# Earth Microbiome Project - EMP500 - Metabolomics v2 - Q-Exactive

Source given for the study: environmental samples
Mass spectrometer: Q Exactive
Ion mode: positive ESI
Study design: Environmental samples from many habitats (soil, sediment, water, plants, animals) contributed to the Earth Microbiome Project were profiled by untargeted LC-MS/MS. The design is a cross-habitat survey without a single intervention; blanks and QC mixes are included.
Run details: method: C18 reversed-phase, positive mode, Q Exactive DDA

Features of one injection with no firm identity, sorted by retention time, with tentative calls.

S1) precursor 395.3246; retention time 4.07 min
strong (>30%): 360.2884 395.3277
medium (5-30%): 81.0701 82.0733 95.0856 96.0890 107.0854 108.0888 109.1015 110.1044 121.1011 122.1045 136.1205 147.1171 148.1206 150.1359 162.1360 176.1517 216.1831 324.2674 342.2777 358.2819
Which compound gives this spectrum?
Tentative composition C23H43N2O3+.

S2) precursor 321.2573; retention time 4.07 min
strong (>30%): 321.2583 [precursor]
medium (5-30%): 81.0701 [C6H9+] 83.0856 [C6H11+] 91.0543 [C7H7+] 95.0856 [C7H11+] 105.0698 [C8H9+] 107.0853 [C8H11+] 109.1013 [C8H13+] 119.0855 [C9H11+] 121.1012 123.1167 [C9H15+] 131.0854 [C10H11+] 133.1011 135.1171 143.0856 [C11H11+] 147.1168 149.1325 [C11H17+] 161.1325 [C12H17+] 175.1482 [C13H19+] 211.1482 [C16H19+] 217.1947 [C16H25+] 225.1643 [C17H21+ (loss of C7H12)]
Identity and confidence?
Tentative composition C24H33+.

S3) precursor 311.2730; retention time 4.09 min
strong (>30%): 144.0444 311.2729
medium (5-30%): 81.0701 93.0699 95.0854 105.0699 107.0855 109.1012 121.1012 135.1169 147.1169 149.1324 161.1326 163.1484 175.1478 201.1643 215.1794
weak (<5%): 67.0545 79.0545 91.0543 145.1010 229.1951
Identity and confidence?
Small ions: 163.1484 C12H19+, 161.1326 C12H17+, 149.1324 C11H17+, 109.1012 C8H13+, 107.0855 C8H11+, 105.0699 C8H9+, 95.0854 C7H11+, 93.0699 C7H9+, 81.0701 C6H9+.

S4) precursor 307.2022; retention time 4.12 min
strong (>30%): 122.0964 [C8H12N+] 182.1176 [C10H16NO2+]
medium (5-30%): 83.0857 [C6H11+] 126.0913 [C7H12NO+] 164.1070 [C10H14NO+] 247.1807 [C15H23N2O+ (loss of C2H4O2)] 307.1993 [precursor]
weak (<5%): 164.0701 [C9H10NO2+] 271.2047
Identity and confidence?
Tentative composition C17H27N2O3+.

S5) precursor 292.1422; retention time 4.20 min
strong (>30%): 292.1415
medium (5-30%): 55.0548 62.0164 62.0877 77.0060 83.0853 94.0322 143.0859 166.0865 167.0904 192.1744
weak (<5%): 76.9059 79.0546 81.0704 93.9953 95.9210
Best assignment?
The ion is C16H19N3NaO+. This ion alone may not settle the call.

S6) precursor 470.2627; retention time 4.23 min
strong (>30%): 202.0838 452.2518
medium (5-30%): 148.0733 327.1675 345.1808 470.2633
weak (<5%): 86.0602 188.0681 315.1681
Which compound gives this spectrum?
Precursor loses H2O to 452.2518. Ranked ion formulas (unconfirmed): C24H37N3NaO5+ (score 0.52, explains 89%). Top candidate: [M+Na]+ of C24H37N3O5. If C24H37N3NaO5+: main product ions: 452.2518 C24H35N3NaO4+, 345.1808 C19H25N2O4+, 327.1675 C17H24N2NaO3+, 202.0838 C10H13NNaO2+, 148.0733 C7H11NNaO+.

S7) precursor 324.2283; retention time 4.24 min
strong (>30%): 279.2068 [C16H27N2O2+ (loss of CH3NO)] 324.2287 [precursor]
medium (5-30%): 107.9934 155.0451 [C6H7N2O3+] 170.0560 [C6H8N3O3+] 171.0642 [C6H9N3O3+•] 172.0480 172.0717 [C6H10N3O3+] 180.1753 [C12H22N+] 233.2014 [C15H25N2+ (loss of C2H5NO3)] 306.0653
weak (<5%): 55.0548 [C4H7+] 69.0703 [C5H9+] 81.0701 [C6H9+] 83.0857 [C6H11+] 87.0552 [C3H7N2O+] 93.0702 [C7H9+] 95.0853 [C7H11+] 97.1013 [C7H13+] 105.0700 [C8H9+] 109.1014 [C8H13+] 283.6880
What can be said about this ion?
Tentative composition C17H30N3O3+. This ion alone may not settle the call.

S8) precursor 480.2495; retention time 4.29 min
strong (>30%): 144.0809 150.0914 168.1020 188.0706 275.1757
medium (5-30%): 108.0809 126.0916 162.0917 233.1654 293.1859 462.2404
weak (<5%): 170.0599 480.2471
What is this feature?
Ranked ion formulas (unconfirmed): C27H34N3O5+ (score 0.79, explains 95%). Top candidate: [M+H]+ of C27H33N3O5. If C27H34N3O5+: fragment formulas: 293.1859 C16H25N2O3+, 275.1757 C16H23N2O2+, 233.1654 C14H21N2O+, 188.0706 C11H10NO2+, 170.0599 C11H8NO+, 168.1020 C9H14NO2+, 162.0917 C10H12NO+, 150.0914 C9H12NO+, 144.0809 C10H10N+, 126.0916 C7H12NO+, 108.0809 C7H10N+.

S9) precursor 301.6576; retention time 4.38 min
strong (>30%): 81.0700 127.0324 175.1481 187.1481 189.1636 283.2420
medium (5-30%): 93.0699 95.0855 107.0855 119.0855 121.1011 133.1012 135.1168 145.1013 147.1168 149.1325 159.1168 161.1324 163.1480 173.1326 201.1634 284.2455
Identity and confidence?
Small ions: 95.0855 C7H11+, 93.0699 C7H9+, 81.0700 C6H9+.

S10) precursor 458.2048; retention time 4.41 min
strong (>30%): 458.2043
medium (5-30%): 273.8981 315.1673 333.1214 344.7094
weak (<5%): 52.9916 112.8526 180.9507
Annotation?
Tentative composition C25H29N3NaO4+.

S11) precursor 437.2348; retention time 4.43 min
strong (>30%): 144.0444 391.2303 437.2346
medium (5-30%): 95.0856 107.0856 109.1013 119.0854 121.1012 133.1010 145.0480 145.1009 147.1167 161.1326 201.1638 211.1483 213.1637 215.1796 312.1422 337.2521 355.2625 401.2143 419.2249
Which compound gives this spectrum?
Precursor loses H2O to 419.2249, 2 H2O to 401.2143, CH2O2 to 391.2303. Small ions: 161.1326 C12H17+, 119.0854 C9H11+, 109.1013 C8H13+, 107.0856 C8H11+, 95.0856 C7H11+.

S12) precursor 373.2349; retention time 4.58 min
strong (>30%): 357.2788 373.2355 [precursor]
medium (5-30%): 81.0701 [C6H9+] 93.0700 [C7H9+] 95.0856 [C7H11+] 105.0697 [C8H9+] 107.0855 [C8H11+] 109.1013 [C8H13+] 119.0858 [C9H11+] 121.1011 133.1012 135.1171 145.1013 147.1168 149.1327 [C11H17+] 159.1171 [C12H15+] 161.1326 [C12H17+] 163.1478 [C12H19+] 195.1380 [C12H19O2+] 215.1799 [C16H23+] 247.1696 [C16H23O2+] 355.2635
Best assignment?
Likely formula C21H34O4 ([M+Na]+, ion C21H34NaO4+).
Candidates for C21H34O4 [M+Na]+, with the chance of each: Tetrahydrocorticosterone, CC12CC(O)C3C(CCC4CC(O)CCC43C)C1CCC2C(=O)CO 0.38 | 3,16,17-trihydroxy-17-acetyl-androstane, CC(=O)C1(O)C(O)CC2C3CCC4CC(O)CCC4(C)C3CCC21C 0.07 | COC(=O)C1CC(O)C2C3CCC4CC(O)CCC4(C)C3CCC12C 0.06 | COC(=O)C1CCC2C3CCC4CC(O)CCC4(C)C3CC(O)C12C 0.05 | other 0.44

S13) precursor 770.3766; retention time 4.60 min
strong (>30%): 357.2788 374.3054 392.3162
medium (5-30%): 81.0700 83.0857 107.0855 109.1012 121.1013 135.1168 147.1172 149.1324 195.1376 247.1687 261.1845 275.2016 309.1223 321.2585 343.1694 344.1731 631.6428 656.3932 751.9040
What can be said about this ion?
Small ions: 149.1324 C11H17+, 109.1012 C8H13+, 107.0855 C8H11+, 83.0857 C6H11+, 81.0700 C6H9+.

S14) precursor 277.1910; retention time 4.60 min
strong (>30%): 152.1070 [C9H14NO+]
medium (5-30%): 83.0857 [C6H11+] 124.1121 [C8H14N+] 126.0914 [C7H12NO+] 277.1911 [precursor]
What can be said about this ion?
Tentative composition C16H25N2O2+.

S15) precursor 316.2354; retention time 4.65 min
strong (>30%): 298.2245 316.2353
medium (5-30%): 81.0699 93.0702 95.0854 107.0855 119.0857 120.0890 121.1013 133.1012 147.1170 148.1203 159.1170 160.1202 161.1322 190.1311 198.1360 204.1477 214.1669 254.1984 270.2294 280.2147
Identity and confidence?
The ion is C21H31O2+. What was isolated is the M+1 isotope of that ion.
